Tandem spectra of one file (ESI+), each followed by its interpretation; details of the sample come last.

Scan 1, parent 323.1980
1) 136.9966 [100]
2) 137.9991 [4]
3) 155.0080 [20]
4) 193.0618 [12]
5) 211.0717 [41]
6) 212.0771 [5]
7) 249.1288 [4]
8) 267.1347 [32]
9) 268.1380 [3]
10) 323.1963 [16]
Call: C15H32O5P+; most likely C15H31O5P as [M+H]+. No structure assigned. A better scan would help confirm this. (p = 0.75). tR 4.4 min.
Peaks: 155.0080: C3H8O5P+ | 193.0618: C7H14O4P+ | 211.0717: C7H16O5P+ | 267.1347: C11H24O5P+ | 323.1963: C15H32O5P+ precursor

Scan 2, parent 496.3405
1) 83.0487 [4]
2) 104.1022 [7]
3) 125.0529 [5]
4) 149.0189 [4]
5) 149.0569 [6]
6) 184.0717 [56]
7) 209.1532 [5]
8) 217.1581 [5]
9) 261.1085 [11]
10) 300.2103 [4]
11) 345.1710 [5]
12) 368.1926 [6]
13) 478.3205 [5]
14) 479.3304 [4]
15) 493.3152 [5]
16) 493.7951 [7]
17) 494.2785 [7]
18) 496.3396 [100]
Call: Tentative composition C24H51NO7P+. Likely class: Glycerophospholipids. (p = 0.86). tR 4.4 min.
Peaks: 83.0487: C5H7O+ | 184.0717: C5H15NO4P+ | 209.1532: C13H21O2+ | 217.1581: C15H21O+ | 496.3396: C24H51NO7P+ precursor

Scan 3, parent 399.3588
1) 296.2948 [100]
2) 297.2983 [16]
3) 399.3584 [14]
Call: Likely pendecamaine, CCCCCCCCCCCCCCCC(=O)NCCC[N+](C)(C)CC(=O)[O-] or a close isomer (C23H46N2O3, [M+H]+). Likely class: Carboxylic acids and derivatives. (p = 0.80). tR 4.4 min.
Peaks: 296.2948: C19H38NO+ | 399.3584: C23H47N2O3+ precursor
Structure candidates for C23H46N2O3 [M+H]+, most likely first: pendecamaine, CCCCCCCCCCCCCCCC(=O)NCCC[N+](C)(C)CC(=O)[O-]: 0.80 | something else: 0.20

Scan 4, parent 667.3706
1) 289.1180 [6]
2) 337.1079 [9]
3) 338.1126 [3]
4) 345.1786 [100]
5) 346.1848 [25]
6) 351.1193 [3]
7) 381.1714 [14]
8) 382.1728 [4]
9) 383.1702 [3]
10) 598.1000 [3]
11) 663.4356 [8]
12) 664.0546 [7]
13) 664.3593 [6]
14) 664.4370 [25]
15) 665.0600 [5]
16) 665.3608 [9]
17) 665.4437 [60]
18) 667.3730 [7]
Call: Tentative composition C30H62NaO10P2+. This ion alone may not settle the call. tR 4.4 min.

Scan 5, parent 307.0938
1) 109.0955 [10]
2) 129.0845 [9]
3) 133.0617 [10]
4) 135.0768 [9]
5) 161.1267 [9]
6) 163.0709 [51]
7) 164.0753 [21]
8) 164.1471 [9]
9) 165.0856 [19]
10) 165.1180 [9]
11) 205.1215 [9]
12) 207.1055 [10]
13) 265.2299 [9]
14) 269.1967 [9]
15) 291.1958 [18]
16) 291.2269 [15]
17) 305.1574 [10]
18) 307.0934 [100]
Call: Tentative composition C17H16NaO4+. Some main peaks are unassigned, so the spectrum may be mixed. tR 4.4 min.

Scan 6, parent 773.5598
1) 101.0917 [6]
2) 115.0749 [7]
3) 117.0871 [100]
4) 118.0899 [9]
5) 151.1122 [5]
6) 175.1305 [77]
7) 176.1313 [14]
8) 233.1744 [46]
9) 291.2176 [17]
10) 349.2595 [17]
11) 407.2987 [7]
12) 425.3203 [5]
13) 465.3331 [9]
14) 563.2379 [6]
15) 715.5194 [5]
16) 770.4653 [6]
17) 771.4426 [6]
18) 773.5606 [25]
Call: Tentative composition C39H81O14+. A better scan would help confirm this. (p = 0.80). tR 4.4 min.
Peaks: 115.0749: C6H11O2+ | 151.1122: C10H15O+ | 175.1305: C9H19O3+ | 233.1744: C12H25O4+ | 291.2176: C15H31O5+ | 349.2595: C18H37O6+ | 407.2987: C21H43O7+ | 715.5194: C36H75O13+ | 773.5606: C39H81O14+ precursor

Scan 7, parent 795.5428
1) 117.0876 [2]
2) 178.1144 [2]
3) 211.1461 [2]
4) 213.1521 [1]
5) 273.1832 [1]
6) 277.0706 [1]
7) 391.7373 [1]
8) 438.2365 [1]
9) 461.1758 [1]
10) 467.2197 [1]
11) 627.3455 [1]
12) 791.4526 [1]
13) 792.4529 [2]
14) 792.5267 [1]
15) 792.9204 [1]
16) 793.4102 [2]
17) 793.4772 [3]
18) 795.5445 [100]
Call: Ion formula C39H80NaO14+; adduct and structure open. This ion alone may not settle the call. tR 4.4 min.

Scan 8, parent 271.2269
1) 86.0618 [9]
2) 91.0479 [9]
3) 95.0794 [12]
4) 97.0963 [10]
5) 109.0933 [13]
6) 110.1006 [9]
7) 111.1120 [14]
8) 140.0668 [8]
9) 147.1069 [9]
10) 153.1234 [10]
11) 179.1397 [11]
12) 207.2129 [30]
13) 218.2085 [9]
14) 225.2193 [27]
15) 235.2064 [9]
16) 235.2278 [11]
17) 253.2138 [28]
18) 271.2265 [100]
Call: Tentative composition C16H31O3+. tR 4.5 min.

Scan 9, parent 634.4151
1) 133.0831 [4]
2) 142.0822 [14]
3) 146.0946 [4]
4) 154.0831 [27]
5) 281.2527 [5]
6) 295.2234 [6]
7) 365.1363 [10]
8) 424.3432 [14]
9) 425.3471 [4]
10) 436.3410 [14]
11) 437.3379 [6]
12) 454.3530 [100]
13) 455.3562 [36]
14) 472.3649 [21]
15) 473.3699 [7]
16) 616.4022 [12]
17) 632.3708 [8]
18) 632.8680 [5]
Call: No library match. Formula: undetermined. Losses from the precursor: H2O to 616.4022, C6H10O5 to 472.3649, C6H12O6 to 454.3530. tR 4.5 min.

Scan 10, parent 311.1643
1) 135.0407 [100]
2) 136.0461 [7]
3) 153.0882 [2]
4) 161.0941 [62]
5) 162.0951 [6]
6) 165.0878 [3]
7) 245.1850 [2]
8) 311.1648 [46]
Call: Tentative composition C20H23O3+. A better scan would help confirm this. tR 4.5 min.

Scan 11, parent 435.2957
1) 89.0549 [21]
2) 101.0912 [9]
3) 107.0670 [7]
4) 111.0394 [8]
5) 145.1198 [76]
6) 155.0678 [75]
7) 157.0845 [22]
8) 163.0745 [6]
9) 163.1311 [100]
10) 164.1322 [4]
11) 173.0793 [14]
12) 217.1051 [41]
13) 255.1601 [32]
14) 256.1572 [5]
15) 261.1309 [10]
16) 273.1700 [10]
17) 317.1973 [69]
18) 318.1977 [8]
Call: [M+H]+ of C22H42O8; a weak lead is Bis[2-(2-butoxyethoxy)ethyl] hexandioate, CCCCOCCOCCOC(=O)CCCCC(=O)OCCOCCOCCCC or something close to it. A better scan would help confirm this. (p = 0.53). tR 4.5 min.
Peaks: 157.0845: C8H13O3+ | 163.0745: C10H11O2+ | 163.1311: C8H19O3+ | 173.0793: C8H13O4+ | 217.1051: C10H17O5+ | 261.1309: C12H21O6+ | 273.1700: C14H25O5+ | 317.1973: C16H29O6+
Structure candidates for C22H42O8 [M+H]+, most likely first: Bis[2-(2-butoxyethoxy)ethyl] hexandioate, CCCCOCCOCCOC(=O)CCCCC(=O)OCCOCCOCCCC: 0.16 | CCCCCCCCCCCC(=O)OCC(O)C1OCC(OCCO)C1OCCO: 0.04 | something else: 0.80

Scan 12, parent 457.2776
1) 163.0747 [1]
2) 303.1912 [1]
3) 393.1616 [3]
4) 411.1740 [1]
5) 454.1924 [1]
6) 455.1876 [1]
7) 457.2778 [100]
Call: Tentative composition C22H42NaO8+. This ion alone may not settle the call. tR 4.5 min.

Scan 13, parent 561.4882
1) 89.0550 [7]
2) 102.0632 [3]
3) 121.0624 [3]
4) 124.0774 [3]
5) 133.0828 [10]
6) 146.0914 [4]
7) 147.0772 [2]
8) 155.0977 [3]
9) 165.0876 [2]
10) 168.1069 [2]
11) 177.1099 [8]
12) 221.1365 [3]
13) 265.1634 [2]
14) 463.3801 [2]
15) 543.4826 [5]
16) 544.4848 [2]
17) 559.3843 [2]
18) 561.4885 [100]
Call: Tentative composition C36H65O4+. A better scan would help confirm this. tR 4.5 min.

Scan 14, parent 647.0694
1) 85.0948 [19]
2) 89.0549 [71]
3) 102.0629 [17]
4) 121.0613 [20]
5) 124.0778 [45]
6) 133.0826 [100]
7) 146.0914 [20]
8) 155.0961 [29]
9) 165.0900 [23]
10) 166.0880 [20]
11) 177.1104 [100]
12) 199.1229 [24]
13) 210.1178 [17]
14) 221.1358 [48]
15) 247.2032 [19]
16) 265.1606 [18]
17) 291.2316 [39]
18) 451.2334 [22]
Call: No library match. Formula: undetermined. tR 4.5 min.

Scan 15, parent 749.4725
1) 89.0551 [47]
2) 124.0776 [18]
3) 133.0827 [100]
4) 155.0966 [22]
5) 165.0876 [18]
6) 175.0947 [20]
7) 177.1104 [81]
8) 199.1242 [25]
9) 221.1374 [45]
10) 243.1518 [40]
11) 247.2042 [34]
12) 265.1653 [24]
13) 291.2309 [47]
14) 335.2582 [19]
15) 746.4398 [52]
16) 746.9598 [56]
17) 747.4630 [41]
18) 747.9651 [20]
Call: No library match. Formula: undetermined. tR 4.6 min.

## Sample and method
Species: Homo sapiens
Acquired on: maXis
Study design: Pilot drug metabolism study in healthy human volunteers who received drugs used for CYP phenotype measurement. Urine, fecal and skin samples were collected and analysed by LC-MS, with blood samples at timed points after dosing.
Material: skin
Clinical group: healthy
Study: DrugMetabolism
Keywords: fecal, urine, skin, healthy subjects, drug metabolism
